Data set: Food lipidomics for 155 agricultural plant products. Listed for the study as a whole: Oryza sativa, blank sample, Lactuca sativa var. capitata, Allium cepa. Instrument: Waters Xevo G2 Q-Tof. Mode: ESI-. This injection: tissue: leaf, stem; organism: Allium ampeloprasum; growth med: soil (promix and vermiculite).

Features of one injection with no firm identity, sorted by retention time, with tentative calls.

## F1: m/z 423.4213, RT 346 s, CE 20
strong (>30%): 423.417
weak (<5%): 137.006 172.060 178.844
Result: Best ion formula, uncertain: C28H55O2-.

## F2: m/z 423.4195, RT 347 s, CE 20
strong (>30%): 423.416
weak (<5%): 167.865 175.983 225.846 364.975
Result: The ion is C28H55O2-. This scan alone may not settle the call.

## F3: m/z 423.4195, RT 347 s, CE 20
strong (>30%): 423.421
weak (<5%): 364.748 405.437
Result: The ion is C28H55O2-. This scan alone may not settle the call.

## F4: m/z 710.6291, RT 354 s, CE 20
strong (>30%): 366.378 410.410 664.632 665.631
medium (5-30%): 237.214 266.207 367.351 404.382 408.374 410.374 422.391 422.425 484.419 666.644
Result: Best ion formula, uncertain: C43H84NO6-.

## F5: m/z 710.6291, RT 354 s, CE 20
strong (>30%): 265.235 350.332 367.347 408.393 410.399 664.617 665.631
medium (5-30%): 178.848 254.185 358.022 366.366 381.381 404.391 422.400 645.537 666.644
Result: Fragments: 664.617 C42H82NO4-, 422.400 C27H52NO2-, 410.399 C26H52NO2-, 404.391 C27H50NO-. Best ion formula, uncertain: C43H84NO6-.

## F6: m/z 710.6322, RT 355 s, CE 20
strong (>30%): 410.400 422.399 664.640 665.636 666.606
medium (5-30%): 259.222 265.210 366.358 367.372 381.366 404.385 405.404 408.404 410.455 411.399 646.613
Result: Peaks explained: 422.399 C27H52NO2-, 410.400 C26H52NO2-. Best ion formula, uncertain: C43H84NO6-.

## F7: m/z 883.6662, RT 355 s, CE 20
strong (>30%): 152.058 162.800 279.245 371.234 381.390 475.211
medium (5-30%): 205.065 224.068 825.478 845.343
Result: Best ion formula, uncertain: C54H91O9-. This scan alone may not settle the call.

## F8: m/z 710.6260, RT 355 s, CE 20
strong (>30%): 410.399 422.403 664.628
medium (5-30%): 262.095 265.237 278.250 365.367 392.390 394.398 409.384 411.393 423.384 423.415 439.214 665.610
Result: The ion is C43H84NO6-. This scan alone may not settle the call.

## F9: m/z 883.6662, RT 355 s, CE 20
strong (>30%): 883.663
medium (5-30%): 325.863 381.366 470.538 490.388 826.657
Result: Best ion formula, uncertain: C54H91O9-. This scan alone may not settle the call.

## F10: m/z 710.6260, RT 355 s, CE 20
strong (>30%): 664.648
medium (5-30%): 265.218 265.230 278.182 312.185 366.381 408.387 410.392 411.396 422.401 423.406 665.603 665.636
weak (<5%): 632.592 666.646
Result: The ion is C43H84NO6-. This scan alone may not settle the call. Some main peaks are unassigned, so the spectrum may be mixed.

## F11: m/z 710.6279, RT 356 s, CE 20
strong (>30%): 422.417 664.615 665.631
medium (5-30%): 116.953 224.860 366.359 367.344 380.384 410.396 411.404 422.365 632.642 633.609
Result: Best ion formula, uncertain: C43H84NO6-.

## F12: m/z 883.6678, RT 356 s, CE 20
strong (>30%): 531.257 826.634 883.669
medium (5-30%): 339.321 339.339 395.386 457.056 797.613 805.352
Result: [M+HCOO]- of C53H90O7; a weak lead is CCCCCC=CCC=CCCCCCCCC(=O)OCC1OC(OC2CCC3(C)C(=CCC4C3CCC3(C)C(C(C)CCC(CC)C(C)C)CCC43)C2)C(O)C(O)C1O or something close to it. This scan alone may not settle the call.
Ranked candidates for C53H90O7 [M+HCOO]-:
- CCCCCC=CCC=CCCCCCCCC(=O)OCC1OC(OC2CCC3(C)C(=CCC4C3CCC3(C)C(C(C)CCC(CC)C(C)C)CCC43)C2)C(O)C(O)C1O 0.69
- something else 0.31

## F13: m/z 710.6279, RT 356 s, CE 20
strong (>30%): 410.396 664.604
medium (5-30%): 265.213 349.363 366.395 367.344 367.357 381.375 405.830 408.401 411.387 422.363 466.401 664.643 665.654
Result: The ion is C43H84NO6-. This scan alone may not settle the call.

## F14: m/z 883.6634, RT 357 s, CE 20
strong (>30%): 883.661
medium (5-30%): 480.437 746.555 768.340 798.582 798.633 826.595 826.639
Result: Best ion formula, uncertain: C54H91O9-. This scan alone may not settle the call.

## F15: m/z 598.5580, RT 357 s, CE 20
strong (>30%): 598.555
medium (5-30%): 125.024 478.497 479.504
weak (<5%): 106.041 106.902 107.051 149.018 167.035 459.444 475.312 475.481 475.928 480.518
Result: [M-H]- of C40H73NO2; a weak lead is N-[2-(4-hydroxyphenyl)ethyl]dotriacontanamide, CCCCCCCCCCCCCCCCCCCCCCCCCCCCCCCC(=O)NCCc1ccc(O)cc1 or something close to it. Class: Phenols.
Ranked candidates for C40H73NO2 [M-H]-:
- N-[2-(4-hydroxyphenyl)ethyl]dotriacontanamide, CCCCCCCCCCCCCCCCCCCCCCCCCCCCCCCC(=O)NCCc1ccc(O)cc1 0.53
- something else 0.47

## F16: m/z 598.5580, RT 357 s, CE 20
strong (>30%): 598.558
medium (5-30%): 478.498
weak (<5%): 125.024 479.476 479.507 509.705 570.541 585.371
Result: [M-H]- of C40H73NO2; a weak lead is N-[2-(4-hydroxyphenyl)ethyl]dotriacontanamide, CCCCCCCCCCCCCCCCCCCCCCCCCCCCCCCC(=O)NCCc1ccc(O)cc1 or something close to it. Class: Phenols.
Ranked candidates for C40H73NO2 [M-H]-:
- N-[2-(4-hydroxyphenyl)ethyl]dotriacontanamide, CCCCCCCCCCCCCCCCCCCCCCCCCCCCCCCC(=O)NCCc1ccc(O)cc1 0.53
- something else 0.47

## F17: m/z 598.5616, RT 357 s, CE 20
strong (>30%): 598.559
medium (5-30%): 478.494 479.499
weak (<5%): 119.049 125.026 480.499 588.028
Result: Main product ions: 478.494 C32H64NO-, 119.049 C8H7O-. [M-H]- of C40H73NO2; a weak lead is N-[2-(4-hydroxyphenyl)ethyl]dotriacontanamide, CCCCCCCCCCCCCCCCCCCCCCCCCCCCCCCC(=O)NCCc1ccc(O)cc1 or something close to it. Class: Phenols.
Ranked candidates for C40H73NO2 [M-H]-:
- N-[2-(4-hydroxyphenyl)ethyl]dotriacontanamide, CCCCCCCCCCCCCCCCCCCCCCCCCCCCCCCC(=O)NCCc1ccc(O)cc1 0.58
- something else 0.42

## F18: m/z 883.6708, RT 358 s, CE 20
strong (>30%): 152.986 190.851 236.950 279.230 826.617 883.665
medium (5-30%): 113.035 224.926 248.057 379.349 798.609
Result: Best ion formula, uncertain: C54H91O9-. This scan alone may not settle the call.

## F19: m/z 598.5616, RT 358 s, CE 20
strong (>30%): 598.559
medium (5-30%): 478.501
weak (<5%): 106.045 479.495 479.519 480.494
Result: [M-H]- of C40H73NO2; a weak lead is N-[2-(4-hydroxyphenyl)ethyl]dotriacontanamide, CCCCCCCCCCCCCCCCCCCCCCCCCCCCCCCC(=O)NCCc1ccc(O)cc1 or something close to it. Class: Phenols.
Ranked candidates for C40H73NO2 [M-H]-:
- N-[2-(4-hydroxyphenyl)ethyl]dotriacontanamide, CCCCCCCCCCCCCCCCCCCCCCCCCCCCCCCC(=O)NCCc1ccc(O)cc1 0.57
- something else 0.43

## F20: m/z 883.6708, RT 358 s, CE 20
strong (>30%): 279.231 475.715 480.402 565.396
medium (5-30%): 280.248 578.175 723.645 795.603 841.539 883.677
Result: Best ion formula, uncertain: C54H91O9-. This scan alone may not settle the call. Some main peaks are unassigned, so the spectrum may be mixed.

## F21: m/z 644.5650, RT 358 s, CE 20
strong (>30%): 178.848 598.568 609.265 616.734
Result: The ion is C41H74NO4-. This ion alone may not settle the call. Some main peaks are unassigned, so the spectrum may be mixed.

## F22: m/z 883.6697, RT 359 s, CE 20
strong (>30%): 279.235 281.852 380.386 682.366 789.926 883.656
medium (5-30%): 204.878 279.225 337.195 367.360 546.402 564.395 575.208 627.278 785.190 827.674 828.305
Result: Best ion formula, uncertain: C54H91O9-. This scan alone may not settle the call. Some main peaks are unassigned, so the spectrum may be mixed.

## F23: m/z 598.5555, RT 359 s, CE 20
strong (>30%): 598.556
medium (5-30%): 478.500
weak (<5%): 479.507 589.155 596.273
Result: [M-H]- of C40H73NO2; a weak lead is N-[2-(4-hydroxyphenyl)ethyl]dotriacontanamide, CCCCCCCCCCCCCCCCCCCCCCCCCCCCCCCC(=O)NCCc1ccc(O)cc1 or something close to it. Class: Phenols.
Ranked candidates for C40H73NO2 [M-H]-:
- N-[2-(4-hydroxyphenyl)ethyl]dotriacontanamide, CCCCCCCCCCCCCCCCCCCCCCCCCCCCCCCC(=O)NCCc1ccc(O)cc1 0.57
- something else 0.43

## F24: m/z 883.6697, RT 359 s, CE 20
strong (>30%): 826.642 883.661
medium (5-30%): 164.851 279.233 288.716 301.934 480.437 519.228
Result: Best ion formula, uncertain: C54H91O9-.

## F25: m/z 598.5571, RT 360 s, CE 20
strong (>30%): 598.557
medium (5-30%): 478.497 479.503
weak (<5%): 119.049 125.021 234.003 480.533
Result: [M-H]- of C40H73NO2; a weak lead is N-[2-(4-hydroxyphenyl)ethyl]dotriacontanamide, CCCCCCCCCCCCCCCCCCCCCCCCCCCCCCCC(=O)NCCc1ccc(O)cc1 or something close to it. Class: Phenols.
Ranked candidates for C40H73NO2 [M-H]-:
- N-[2-(4-hydroxyphenyl)ethyl]dotriacontanamide, CCCCCCCCCCCCCCCCCCCCCCCCCCCCCCCC(=O)NCCc1ccc(O)cc1 0.54
- something else 0.46
